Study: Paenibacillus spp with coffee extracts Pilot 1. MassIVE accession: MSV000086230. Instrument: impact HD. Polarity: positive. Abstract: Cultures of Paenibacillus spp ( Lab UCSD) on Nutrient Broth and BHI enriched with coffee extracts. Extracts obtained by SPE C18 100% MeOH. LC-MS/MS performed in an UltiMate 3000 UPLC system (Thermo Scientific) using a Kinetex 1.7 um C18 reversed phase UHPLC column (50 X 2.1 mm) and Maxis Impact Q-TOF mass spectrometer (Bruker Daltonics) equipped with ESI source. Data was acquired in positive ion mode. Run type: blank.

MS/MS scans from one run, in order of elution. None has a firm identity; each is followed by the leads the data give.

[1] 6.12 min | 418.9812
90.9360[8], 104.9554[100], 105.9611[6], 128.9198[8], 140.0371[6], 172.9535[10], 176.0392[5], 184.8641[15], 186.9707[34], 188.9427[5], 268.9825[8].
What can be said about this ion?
Reads as inorganic or metal-containing ion.

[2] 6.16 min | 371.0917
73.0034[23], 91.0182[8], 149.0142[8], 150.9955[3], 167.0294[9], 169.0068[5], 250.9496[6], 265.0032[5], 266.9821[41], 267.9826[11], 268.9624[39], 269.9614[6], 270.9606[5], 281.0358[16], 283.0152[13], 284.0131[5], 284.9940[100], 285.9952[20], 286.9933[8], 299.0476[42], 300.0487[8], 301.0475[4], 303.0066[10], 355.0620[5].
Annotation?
Probably not a sample metabolite as such: iron adduct ion, FeC14H23N2O6+. This scan alone may not settle the call.

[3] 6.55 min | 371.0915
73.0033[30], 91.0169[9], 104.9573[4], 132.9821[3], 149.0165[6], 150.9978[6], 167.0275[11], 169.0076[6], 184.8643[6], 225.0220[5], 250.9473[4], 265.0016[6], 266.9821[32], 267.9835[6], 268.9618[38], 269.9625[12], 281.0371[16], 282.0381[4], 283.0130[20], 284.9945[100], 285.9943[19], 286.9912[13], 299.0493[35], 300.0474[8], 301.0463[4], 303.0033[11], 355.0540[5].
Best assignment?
Ranked ion formulas (unconfirmed): C15H19N2O7S+ 0.38.

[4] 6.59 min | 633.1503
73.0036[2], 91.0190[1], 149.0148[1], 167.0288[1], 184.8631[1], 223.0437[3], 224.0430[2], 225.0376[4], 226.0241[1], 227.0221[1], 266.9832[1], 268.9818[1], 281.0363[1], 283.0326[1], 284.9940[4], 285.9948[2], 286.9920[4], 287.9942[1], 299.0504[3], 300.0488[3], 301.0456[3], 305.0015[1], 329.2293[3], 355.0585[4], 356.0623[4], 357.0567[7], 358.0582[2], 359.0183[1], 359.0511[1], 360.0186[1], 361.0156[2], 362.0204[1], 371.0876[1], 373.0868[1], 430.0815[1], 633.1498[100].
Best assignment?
Unassigned.

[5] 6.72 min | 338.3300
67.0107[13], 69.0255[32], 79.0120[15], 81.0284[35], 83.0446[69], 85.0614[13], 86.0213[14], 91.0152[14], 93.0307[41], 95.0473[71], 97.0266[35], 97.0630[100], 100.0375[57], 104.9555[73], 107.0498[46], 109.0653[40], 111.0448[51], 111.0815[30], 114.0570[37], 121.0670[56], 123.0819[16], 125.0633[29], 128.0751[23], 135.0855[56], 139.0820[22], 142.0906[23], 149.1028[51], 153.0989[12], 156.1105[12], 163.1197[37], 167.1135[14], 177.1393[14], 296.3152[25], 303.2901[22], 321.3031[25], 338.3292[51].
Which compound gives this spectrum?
Precursor loses NH3 to 321.3031.

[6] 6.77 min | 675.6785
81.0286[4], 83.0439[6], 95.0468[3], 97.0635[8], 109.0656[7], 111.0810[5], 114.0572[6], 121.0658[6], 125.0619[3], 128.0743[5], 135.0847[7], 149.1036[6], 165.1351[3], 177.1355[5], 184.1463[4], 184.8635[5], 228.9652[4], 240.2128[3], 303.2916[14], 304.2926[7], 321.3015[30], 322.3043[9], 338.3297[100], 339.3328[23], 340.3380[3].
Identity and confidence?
Ranked ion formulas (unconfirmed): C44H87N2O2+ 0.12.

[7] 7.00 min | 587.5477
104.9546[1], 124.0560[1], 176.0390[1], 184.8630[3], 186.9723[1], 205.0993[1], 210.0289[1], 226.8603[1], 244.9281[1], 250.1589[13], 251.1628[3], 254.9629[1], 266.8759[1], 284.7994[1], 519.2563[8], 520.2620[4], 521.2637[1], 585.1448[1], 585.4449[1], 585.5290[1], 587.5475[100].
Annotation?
Reads as inorganic or metal-containing ion. This scan alone may not settle the call.

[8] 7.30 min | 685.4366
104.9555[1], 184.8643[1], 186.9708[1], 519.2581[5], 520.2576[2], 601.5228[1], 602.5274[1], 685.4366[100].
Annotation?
Ion formula probably C42H63NaO4P+. Another ion of the same compound would help confirm this.

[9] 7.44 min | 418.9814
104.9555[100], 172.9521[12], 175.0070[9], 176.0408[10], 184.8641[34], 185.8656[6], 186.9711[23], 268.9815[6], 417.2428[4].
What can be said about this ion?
Reads as inorganic or metal-containing ion.

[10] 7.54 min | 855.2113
149.0153[2], 167.0275[1], 223.0437[3] [C7H11O8+], 224.0419[1], 225.0288[1], 226.0235[1], 266.9830[1] [C3H7O14+], 268.9792[1], 281.0341[1] [C5H13O13+], 284.9948[1] [C3H9O15+], 285.9949[1] [C10H6O10+•], 286.9911[1], 297.0665[1], 299.0478[5], 300.0492[2], 301.0451[2], 302.0468[1], 341.0092[1], 355.0592[8], 356.0595[7], 357.0566[7] [C16H14NaO8+], 358.0592[2], 359.0177[3], 359.0528[1] [C19H12NaO6+], 360.0179[3], 361.0162[2] [C14H10NaO10+], 371.0904[2], 372.0918[1], 373.0891[2] [C17H18NaO8+], 374.0872[1], 429.0808[1], 430.0815[1], 431.0802[1], 445.1109[1], 447.1143[1], 855.2103[100] [C42H40NaO18+ precursor].
Identity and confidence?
Ion formula probably C42H40NaO18+. This scan alone may not settle the call.

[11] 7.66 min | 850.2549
104.9558[7], 149.0161[7], 167.0282[10], 186.9712[10] [C2H3O10+], 223.0434[25], 224.0416[6], 225.0226[9], 239.0766[5] [C8H15O8+], 281.0354[10] [C5H13O13+], 282.0386[4], 284.9962[25] [C6H7NO12+•], 285.9959[11] [C10H6O10+•], 297.0671[7], 299.0477[40], 300.0503[8], 303.0031[5], 341.0059[9], 342.9984[4], 355.0596[100], 356.0591[44] [C11H16O13+•], 357.0582[24], 359.0171[50], 360.0196[13], 361.0163[8], 371.0922[32] [C23H15O5+], 372.0947[10], 373.0734[6], 415.0311[9] [C19H11O11+], 418.9834[4], 429.0805[25] [C21H17O10+], 430.0829[10], 431.0860[7], 445.1120[9] [C22H21O10+], 685.4390[66], 686.4413[34], 687.4450[13].
Annotation?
Ion formula probably C42H44NO18+. Another ion of the same compound would help confirm this.

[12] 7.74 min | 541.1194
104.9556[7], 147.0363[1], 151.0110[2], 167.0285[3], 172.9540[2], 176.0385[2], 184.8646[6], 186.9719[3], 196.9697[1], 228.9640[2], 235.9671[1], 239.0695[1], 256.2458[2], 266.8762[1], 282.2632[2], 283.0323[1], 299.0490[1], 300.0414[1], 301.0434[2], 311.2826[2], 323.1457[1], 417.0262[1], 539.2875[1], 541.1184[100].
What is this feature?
Reads as inorganic or metal-containing ion. This scan alone may not settle the call.

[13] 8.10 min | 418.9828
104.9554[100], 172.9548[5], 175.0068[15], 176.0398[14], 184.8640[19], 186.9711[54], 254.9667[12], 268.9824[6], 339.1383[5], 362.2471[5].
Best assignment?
Reads as inorganic or metal-containing ion.

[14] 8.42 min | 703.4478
104.9543[6], 176.0360[6], 254.9624[5], 439.1998[7] [C24H33NaO4P+], 495.2618[100] [C28H41NaO4P+], 496.2686[7], 551.3252[90] [C32H49NaO4P+], 552.3292[19], 607.3911[86], 608.3862[6], 663.4545[66], 685.4358[7] [C42H63NaO4P+], 686.4526[5], 699.9742[5], 700.5878[5], 701.4106[14].
What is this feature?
Ion formula probably C42H65NaO5P+.

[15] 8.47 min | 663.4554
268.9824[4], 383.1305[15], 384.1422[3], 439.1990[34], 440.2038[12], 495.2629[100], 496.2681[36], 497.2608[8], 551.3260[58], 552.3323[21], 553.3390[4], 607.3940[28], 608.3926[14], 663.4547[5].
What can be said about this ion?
Ion formula probably C42H64O4P+. The call may need more than this one scan.

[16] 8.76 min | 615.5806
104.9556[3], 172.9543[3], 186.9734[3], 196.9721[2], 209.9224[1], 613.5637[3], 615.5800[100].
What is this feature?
Reads as inorganic or metal-containing ion.
